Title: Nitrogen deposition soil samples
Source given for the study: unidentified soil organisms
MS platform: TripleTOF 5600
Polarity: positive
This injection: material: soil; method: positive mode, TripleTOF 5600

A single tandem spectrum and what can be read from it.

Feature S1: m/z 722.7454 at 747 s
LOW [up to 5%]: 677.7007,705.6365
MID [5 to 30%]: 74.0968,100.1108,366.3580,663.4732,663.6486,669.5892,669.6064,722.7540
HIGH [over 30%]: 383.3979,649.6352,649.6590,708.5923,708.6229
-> By mass alone: 100.1108 C6H14N+, 74.0968 C4H12N+.
